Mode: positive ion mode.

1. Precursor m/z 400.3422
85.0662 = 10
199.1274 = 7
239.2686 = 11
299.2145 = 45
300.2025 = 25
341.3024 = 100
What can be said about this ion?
Best ion formula, uncertain: C23H46NO4+. Retention time: 7.2 min.

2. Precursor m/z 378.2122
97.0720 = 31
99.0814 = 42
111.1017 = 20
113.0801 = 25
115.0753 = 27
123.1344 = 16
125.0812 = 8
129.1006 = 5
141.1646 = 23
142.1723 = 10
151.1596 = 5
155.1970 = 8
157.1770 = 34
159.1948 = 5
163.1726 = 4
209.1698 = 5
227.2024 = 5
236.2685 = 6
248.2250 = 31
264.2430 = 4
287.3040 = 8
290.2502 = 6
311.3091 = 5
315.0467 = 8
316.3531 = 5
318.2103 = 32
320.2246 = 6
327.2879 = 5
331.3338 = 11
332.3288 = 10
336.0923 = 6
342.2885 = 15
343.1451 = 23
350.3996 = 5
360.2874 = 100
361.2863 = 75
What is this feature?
Best ion formula, uncertain: C17H32NO8+. A better scan would help confirm this. Retention time: 7.0 min.

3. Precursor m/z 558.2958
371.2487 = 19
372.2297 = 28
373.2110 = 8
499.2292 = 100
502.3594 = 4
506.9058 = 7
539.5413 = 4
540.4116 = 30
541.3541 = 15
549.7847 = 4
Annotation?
Composition C26H50KNO7P+; not identified further. This ion alone may not settle the call. Much of the strong signal is not assigned to this ion. Retention time: 7.0 min.

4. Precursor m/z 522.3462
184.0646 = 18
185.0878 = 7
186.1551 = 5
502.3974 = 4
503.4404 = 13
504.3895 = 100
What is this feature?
Composition C26H51NO7P+; not identified further. What was isolated is the M+2 isotope of that ion. Retention time: 7.0 min.

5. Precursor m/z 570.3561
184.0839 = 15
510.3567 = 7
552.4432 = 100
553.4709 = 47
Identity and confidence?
Composition C30H53NO7P+; not identified further. A better scan would help confirm this. Much of the strong signal is not assigned to this ion. Retention time: 7.4 min.

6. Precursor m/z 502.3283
125.0002 = 2 C2H6O4P+
163.0159 = 4 C5H8O4P+
181.0265 = 2 C5H10O5P+
184.0739 = 1 C5H15NO4P+
361.2748 = 3 C23H37O3+
443.2573 = 15 C23H40O6P+ loss of C3H9N
444.2608 = 2
502.3305 = 100 C26H49NO6P+ (precursor)
Identity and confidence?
Best ion formula, uncertain: C26H49NO6P+. Retention time: 6.9 min.

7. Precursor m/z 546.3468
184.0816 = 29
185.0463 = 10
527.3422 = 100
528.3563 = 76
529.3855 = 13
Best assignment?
Composition C28H51NO7P+; not identified further. What was isolated is the M+2 isotope of that ion. Retention time: 6.8 min.

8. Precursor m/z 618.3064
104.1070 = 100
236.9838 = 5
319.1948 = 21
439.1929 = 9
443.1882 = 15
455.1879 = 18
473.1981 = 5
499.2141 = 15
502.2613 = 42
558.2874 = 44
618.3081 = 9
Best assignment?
Precursor loses C2H4O2 to 558.2874. By mass alone: 104.1070 C5H14NO+. Retention time: 7.0 min.

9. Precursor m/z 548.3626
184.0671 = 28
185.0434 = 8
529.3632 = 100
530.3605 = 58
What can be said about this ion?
Best ion formula, uncertain: C28H53NO7P+. What was isolated is the M+2 isotope of that ion. Retention time: 7.3 min.

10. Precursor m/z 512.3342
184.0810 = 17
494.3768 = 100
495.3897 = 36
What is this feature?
Composition C24H51NO8P+; not identified further. A better scan would help confirm this. Much of the strong signal is not assigned to this ion. Retention time: 6.7 min.

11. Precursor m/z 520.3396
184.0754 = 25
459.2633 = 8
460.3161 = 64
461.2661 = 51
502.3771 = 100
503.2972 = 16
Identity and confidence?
Best ion formula, uncertain: C26H51NO7P+. A better scan would help confirm this. Retention time: 7.3 min.

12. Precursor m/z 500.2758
120.9663 = 4
337.2745 = 11 C21H37O3+
439.2230 = 14 C21H37NaO6P+ loss of C2H7NO
457.2335 = 100 C21H39NaO7P+ loss of C2H5N
Identity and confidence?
Tentatively the lipid LPE 18:2 (C23H44NO7P, [M+Na]+). Retention time: 7.1 min.

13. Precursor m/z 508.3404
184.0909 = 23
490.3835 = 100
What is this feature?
Best ion formula, uncertain: C25H51NO7P+. A better scan would help confirm this. Much of the strong signal is not assigned to this ion. Retention time: 7.2 min.

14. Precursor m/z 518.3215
146.9821 = 100 C2H5NaO4P+
313.2745 = 73 C19H37O3+
459.2493 = 99 C21H41NaO7P+ loss of C3H9N
518.3231 = 21 C24H50NNaO7P+ (precursor)
What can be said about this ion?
Tentatively the lipid LPC 16:0 (C24H50NO7P, [M+Na]+). Retention time: 7.2 min.

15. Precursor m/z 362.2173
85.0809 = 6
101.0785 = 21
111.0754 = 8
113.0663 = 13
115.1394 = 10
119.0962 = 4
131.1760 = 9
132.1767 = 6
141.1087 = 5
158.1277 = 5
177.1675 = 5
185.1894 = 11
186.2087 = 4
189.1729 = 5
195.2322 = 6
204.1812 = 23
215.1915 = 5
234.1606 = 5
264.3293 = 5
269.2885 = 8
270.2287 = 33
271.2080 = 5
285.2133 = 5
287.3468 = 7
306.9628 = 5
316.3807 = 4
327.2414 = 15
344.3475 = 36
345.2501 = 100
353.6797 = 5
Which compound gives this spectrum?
Best ion formula, uncertain: C17H32NO7+. A better scan would help confirm this. Retention time: 6.8 min.

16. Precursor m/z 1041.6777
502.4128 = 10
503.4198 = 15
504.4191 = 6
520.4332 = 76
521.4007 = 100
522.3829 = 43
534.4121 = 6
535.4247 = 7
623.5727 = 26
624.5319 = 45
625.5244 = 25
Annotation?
Best ion formula, uncertain: C52H101N2O14P2+. What was isolated is the M+2 isotope of that ion. Retention time: 6.9 min.

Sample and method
Mass spectrometer: LTQ Velos ETD
Sample: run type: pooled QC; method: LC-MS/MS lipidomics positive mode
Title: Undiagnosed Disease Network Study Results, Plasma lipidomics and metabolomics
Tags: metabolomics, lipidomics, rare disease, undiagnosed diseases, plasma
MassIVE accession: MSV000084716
